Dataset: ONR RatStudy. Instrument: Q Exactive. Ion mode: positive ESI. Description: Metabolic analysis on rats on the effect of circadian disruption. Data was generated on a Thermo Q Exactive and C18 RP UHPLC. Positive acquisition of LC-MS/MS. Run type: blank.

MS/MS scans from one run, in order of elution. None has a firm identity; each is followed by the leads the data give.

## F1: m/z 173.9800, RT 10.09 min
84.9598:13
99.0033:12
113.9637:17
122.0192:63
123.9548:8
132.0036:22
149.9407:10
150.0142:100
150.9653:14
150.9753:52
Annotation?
Likely inorganic or metal-containing ion.

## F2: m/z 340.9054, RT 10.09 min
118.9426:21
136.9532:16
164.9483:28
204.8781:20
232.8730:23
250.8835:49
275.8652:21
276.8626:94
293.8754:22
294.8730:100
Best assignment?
Likely inorganic or metal-containing ion.

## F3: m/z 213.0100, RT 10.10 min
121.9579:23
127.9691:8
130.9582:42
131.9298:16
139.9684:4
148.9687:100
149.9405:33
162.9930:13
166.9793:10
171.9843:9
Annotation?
Likely inorganic or metal-containing ion.

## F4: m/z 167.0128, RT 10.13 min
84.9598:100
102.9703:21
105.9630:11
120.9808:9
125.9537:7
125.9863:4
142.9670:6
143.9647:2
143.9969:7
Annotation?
Likely inorganic or metal-containing ion.

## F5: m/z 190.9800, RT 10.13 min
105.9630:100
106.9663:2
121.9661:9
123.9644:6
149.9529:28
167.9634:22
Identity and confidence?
Likely inorganic or metal-containing ion.

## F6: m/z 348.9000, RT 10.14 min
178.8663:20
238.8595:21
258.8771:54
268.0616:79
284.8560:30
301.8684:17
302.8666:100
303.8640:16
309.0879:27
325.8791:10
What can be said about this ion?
Likely inorganic or metal-containing ion.

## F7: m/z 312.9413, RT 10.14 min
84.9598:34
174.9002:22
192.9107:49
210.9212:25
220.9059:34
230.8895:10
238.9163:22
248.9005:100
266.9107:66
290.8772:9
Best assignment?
Likely inorganic or metal-containing ion.

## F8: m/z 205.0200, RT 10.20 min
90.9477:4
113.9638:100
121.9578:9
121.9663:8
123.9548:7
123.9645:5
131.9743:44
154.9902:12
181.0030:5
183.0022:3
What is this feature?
Likely inorganic or metal-containing ion.

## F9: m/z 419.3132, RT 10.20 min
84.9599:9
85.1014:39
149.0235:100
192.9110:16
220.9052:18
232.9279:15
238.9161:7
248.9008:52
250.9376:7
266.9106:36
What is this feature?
Tentatively Diisononyl phthalate, CC(C)CCCCCCOC(=O)c1ccccc1C(=O)OCCCCCCC(C)C or a related isomer (C26H42O4, [M+H]+). This scan alone may not settle the call.
Assigned peaks: m/z 149.0235 C8H5O3+ | m/z 85.1014 C6H13+
Structure candidates for C26H42O4 [M+H]+, most likely first: Diisononyl phthalate, CC(C)CCCCCCOC(=O)c1ccccc1C(=O)OCCCCCCC(C)C, p=0.59 | Bis(3,5,5-trimethylhexyl) phthalate, CC(CCOC(=O)c1ccccc1C(=O)OCCC(C)CC(C)(C)C)CC(C)(C)C, p=0.03 | not listed, p=0.38

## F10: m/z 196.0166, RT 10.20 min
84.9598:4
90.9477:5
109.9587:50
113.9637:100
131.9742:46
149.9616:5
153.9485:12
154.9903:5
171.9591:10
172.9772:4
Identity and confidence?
Likely inorganic or metal-containing ion.

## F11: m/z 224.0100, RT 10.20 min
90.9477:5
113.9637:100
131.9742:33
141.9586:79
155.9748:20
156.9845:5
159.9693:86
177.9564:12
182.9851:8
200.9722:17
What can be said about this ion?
Likely inorganic or metal-containing ion.

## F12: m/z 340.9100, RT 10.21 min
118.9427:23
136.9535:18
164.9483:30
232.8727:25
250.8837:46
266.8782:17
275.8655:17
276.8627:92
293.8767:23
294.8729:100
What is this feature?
Likely inorganic or metal-containing ion.

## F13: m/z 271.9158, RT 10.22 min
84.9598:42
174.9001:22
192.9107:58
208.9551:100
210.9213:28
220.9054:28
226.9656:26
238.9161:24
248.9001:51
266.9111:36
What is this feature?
Likely inorganic or metal-containing ion.

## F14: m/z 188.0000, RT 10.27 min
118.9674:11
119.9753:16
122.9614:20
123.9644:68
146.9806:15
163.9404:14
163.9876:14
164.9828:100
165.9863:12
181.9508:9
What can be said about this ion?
Likely inorganic or metal-containing ion.

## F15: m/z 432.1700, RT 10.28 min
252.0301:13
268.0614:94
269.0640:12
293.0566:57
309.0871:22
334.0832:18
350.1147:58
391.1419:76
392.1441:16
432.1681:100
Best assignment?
No formula scored well. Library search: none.

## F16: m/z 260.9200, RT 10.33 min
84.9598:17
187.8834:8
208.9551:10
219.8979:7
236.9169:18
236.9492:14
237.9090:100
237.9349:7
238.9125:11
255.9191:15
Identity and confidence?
Likely inorganic or metal-containing ion.

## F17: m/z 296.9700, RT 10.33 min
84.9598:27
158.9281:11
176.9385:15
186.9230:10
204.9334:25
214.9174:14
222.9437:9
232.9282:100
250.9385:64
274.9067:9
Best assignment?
Likely inorganic or metal-containing ion.

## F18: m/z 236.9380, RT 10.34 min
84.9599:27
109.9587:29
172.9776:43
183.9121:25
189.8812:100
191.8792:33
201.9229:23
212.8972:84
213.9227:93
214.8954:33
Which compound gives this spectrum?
Likely inorganic or metal-containing ion.

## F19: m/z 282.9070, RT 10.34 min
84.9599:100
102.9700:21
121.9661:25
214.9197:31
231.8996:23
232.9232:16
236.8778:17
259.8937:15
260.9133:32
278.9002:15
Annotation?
Likely inorganic or metal-containing ion. This scan alone may not settle the call.

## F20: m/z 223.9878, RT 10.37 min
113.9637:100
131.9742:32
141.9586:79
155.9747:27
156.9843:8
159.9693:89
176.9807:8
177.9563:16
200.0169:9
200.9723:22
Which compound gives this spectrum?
Likely inorganic or metal-containing ion.

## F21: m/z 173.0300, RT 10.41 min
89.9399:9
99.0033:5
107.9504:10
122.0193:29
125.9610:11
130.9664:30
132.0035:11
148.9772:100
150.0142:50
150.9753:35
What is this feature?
Likely inorganic or metal-containing ion.

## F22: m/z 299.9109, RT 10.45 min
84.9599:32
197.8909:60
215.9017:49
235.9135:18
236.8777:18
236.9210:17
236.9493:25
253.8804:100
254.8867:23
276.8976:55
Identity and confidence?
Likely inorganic or metal-containing ion.

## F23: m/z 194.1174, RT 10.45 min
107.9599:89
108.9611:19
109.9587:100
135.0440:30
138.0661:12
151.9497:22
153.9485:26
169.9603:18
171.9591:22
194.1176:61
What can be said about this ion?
Composition C11H16NO2+; not identified further. This scan alone may not settle the call. Much of the strong signal is not assigned to this ion.

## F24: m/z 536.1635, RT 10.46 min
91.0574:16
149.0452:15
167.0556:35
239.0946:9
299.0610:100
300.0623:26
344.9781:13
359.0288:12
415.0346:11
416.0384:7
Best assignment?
Likely siloxane background ion.

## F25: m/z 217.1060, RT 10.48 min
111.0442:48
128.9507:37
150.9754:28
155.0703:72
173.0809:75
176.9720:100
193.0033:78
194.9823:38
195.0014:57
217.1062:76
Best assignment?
Composition C10H17O5+; not identified further. This scan alone may not settle the call. Much of the strong signal is not assigned to this ion.

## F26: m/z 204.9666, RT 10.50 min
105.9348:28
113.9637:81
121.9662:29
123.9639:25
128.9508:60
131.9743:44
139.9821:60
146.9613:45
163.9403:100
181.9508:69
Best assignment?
Likely inorganic or metal-containing ion.

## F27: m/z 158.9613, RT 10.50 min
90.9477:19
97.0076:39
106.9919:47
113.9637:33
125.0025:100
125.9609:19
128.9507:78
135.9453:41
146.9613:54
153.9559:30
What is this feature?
Likely inorganic or metal-containing ion.

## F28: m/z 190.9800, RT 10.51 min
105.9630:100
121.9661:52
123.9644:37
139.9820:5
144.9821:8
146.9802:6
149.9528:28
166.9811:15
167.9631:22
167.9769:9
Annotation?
Likely inorganic or metal-containing ion.

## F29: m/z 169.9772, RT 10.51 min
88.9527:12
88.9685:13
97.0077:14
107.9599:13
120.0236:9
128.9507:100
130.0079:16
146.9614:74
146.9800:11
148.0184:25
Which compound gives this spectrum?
Likely inorganic or metal-containing ion.

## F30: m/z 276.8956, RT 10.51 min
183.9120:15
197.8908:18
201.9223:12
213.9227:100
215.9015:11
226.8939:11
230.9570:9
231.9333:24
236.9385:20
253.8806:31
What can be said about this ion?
Likely inorganic or metal-containing ion.
